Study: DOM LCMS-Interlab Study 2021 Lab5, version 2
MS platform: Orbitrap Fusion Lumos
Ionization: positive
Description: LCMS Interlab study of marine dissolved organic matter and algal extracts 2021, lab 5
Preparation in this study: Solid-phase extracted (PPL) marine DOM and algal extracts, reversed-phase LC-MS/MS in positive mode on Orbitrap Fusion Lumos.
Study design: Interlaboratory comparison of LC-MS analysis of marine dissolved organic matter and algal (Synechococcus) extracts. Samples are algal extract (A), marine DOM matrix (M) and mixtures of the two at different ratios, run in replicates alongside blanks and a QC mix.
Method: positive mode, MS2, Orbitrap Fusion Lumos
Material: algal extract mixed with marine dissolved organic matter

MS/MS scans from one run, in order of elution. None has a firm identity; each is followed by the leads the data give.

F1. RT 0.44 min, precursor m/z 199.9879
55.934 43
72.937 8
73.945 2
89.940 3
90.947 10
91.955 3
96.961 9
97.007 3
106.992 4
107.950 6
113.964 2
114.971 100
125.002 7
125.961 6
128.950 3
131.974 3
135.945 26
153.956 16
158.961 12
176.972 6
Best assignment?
Likely inorganic or metal-containing ion.

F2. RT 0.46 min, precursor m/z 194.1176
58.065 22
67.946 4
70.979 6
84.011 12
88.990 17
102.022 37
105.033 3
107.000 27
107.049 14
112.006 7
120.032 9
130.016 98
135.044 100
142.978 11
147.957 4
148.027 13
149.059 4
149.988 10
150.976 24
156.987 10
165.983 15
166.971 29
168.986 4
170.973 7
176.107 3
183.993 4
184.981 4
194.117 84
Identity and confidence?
Ion formula probably C11H16NO2+.

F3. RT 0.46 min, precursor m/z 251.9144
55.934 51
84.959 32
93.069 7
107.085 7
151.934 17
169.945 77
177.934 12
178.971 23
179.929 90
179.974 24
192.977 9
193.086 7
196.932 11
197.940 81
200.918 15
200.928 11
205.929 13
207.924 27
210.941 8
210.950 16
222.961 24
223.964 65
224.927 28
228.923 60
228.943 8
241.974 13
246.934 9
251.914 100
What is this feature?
Likely inorganic or metal-containing ion.

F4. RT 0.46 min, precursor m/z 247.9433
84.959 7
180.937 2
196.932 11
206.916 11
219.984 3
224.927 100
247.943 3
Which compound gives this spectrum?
Likely inorganic or metal-containing ion.

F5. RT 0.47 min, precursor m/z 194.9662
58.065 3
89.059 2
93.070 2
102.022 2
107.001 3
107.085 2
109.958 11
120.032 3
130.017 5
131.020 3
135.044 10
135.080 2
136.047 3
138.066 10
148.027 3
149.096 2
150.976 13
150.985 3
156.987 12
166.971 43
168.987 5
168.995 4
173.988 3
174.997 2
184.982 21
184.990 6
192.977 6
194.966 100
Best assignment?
Precursor loses CO to 166.971, CO2 to 150.976.

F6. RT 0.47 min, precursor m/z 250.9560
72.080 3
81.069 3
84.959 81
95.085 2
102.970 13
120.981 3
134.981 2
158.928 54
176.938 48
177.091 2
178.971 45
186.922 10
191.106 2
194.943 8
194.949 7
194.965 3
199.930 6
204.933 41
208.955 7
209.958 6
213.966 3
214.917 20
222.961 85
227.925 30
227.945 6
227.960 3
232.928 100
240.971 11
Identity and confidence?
Likely inorganic or metal-containing ion.

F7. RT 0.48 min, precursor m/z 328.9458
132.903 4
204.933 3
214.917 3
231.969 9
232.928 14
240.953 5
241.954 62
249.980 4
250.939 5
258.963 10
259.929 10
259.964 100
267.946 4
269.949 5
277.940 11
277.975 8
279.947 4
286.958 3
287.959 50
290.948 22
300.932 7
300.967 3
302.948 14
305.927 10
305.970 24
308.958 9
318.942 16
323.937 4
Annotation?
Likely inorganic or metal-containing ion.

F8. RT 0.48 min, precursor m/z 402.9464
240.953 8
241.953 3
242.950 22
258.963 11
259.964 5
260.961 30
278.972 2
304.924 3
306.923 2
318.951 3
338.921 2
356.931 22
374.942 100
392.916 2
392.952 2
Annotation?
Likely inorganic or metal-containing ion.

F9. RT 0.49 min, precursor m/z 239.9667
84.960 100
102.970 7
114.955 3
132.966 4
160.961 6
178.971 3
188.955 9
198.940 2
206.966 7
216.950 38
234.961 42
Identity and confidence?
Likely inorganic or metal-containing ion.

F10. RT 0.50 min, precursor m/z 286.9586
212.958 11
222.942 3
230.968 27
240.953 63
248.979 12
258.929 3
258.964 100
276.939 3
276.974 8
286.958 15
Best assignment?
Likely inorganic or metal-containing ion.

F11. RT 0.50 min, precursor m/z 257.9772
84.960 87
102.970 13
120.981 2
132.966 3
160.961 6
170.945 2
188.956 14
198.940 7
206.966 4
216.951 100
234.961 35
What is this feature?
Likely inorganic or metal-containing ion.

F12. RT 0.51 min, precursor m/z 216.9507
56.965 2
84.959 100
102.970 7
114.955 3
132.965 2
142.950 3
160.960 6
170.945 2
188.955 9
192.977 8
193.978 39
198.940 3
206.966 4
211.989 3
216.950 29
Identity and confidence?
Likely inorganic or metal-containing ion.

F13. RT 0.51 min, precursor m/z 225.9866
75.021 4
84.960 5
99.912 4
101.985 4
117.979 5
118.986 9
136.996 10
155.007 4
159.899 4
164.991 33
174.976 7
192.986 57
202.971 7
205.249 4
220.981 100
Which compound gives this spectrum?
Likely inorganic or metal-containing ion.

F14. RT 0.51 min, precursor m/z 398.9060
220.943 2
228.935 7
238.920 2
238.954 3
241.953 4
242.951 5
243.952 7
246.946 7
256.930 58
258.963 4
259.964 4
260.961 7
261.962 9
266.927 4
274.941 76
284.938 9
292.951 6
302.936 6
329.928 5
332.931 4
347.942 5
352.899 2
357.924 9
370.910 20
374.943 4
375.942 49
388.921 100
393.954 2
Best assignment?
Likely inorganic or metal-containing ion.

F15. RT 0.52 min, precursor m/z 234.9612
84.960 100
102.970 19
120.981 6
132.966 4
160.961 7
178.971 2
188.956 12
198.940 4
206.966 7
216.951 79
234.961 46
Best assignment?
Likely inorganic or metal-containing ion.

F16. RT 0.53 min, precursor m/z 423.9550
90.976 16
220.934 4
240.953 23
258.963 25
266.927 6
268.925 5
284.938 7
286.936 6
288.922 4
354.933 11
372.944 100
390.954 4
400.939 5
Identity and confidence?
Likely inorganic or metal-containing ion.

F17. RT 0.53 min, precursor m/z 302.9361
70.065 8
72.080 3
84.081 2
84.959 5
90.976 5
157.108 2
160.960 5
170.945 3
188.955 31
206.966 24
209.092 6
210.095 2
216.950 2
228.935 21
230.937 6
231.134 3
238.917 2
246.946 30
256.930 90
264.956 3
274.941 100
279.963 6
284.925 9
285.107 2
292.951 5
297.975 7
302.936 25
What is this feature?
Likely inorganic or metal-containing ion.

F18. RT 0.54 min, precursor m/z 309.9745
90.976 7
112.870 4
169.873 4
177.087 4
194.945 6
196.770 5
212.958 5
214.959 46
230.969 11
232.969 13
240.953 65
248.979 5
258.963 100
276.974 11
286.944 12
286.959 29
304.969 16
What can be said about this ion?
Likely inorganic or metal-containing ion.

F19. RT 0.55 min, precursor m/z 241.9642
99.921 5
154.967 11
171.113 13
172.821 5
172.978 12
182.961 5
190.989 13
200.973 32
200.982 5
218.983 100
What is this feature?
Likely inorganic or metal-containing ion.
